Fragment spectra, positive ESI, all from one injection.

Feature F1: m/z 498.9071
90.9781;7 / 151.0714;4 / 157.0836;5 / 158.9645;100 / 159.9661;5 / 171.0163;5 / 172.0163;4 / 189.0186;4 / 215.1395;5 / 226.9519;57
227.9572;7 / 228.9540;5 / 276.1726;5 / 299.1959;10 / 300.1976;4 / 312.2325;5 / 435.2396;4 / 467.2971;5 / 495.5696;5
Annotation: Likely inorganic or metal-containing ion. Estimated probability 0.80. Retention 2488 s.

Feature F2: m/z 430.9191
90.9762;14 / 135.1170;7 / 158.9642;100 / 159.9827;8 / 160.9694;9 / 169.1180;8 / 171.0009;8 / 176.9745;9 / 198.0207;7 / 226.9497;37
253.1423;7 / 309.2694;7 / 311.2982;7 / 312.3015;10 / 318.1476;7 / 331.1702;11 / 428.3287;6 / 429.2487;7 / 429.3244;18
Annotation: Likely inorganic or metal-containing ion. Estimated probability 0.80. Retention 2506 s.

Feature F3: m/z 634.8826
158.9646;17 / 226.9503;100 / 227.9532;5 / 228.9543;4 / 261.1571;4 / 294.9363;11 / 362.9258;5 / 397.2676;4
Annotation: Likely inorganic or metal-containing ion. Estimated probability 0.80. Retention 2517 s.

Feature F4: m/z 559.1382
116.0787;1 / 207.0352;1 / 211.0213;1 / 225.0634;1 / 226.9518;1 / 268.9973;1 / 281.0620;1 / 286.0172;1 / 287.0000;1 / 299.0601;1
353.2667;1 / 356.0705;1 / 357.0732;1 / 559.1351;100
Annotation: Likely siloxane background ion. A better scan would help confirm this. Estimated probability 0.93. Retention 2533 s.

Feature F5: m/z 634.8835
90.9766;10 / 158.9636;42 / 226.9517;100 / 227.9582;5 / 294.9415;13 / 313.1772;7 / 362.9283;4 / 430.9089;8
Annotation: Likely inorganic or metal-containing ion. Estimated probability 0.80. Retention 2603 s.

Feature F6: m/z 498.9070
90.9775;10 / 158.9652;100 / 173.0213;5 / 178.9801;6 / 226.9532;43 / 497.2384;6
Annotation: Likely inorganic or metal-containing ion. Estimated probability 0.80. Retention 2626 s.

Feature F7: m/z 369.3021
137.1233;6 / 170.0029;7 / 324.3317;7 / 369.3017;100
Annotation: Best ion formula, uncertain: C22H41O4+. Retention 2641 s.

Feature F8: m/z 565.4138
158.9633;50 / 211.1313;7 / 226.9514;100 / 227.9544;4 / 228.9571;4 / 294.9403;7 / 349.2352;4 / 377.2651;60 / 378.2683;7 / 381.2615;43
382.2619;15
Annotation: Best ion formula, uncertain: C31H58NaO7+. Retention 2660 s.

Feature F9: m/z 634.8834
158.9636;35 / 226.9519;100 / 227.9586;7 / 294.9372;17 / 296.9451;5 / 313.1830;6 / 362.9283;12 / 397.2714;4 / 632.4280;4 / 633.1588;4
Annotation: Likely inorganic or metal-containing ion. Estimated probability 0.80. Retention 2694 s.

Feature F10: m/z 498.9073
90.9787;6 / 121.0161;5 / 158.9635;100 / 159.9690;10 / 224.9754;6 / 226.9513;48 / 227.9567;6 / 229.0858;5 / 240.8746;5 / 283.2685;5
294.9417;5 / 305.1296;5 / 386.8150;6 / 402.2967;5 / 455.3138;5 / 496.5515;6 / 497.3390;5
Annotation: Likely inorganic or metal-containing ion. Estimated probability 0.80. Retention 2724 s.

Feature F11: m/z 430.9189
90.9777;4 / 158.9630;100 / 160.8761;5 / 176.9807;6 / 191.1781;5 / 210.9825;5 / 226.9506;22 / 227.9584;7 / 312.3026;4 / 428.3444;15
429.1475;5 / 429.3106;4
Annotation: Likely inorganic or metal-containing ion. Estimated probability 0.80. Retention 2749 s.

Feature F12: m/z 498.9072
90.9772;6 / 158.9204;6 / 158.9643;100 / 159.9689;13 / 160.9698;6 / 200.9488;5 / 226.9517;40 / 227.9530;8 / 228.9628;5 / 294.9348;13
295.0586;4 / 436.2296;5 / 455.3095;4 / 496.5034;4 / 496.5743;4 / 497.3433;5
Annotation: Likely inorganic or metal-containing ion. Estimated probability 0.80. Retention 2778 s.

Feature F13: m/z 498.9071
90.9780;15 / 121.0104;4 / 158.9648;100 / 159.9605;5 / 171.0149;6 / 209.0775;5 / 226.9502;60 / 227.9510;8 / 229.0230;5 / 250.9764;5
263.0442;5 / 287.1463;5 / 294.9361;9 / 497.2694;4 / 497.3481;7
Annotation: Likely inorganic or metal-containing ion. Estimated probability 0.80. Retention 2814 s.

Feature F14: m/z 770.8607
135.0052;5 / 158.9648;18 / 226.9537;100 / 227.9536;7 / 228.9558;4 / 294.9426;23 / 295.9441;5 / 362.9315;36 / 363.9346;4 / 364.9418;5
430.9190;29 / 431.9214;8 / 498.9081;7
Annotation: Reads as salt cluster ion (C11H7O18F6Na10+). Estimated probability 0.90. Retention 2876 s.

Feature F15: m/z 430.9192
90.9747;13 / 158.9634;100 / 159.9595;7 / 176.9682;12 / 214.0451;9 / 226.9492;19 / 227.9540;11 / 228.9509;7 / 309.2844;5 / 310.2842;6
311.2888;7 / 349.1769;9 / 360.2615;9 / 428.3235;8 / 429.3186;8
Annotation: Likely inorganic or metal-containing ion. Estimated probability 0.80. Retention 2899 s.

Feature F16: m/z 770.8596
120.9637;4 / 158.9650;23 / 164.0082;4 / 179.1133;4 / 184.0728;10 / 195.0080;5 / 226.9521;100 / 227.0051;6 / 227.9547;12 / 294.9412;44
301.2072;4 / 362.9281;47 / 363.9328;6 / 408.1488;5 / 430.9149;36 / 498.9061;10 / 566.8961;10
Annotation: Reads as salt cluster ion (C11H7O18F6Na10+). Estimated probability 0.90. Retention 2909 s.

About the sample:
Sample origin: Pseudomonas aeruginosa
Instrument: maXis
Preparation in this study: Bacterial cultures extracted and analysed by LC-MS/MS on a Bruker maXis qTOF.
This injection: genotype: phzF2 transposon insertion mutant; strain: PAO1 phzF2 transposon mutant; treatment: phenazine-1-carboxylic acid
Data set: Paeruginosa PAO1 - PhzF2 metabolomics
MassIVE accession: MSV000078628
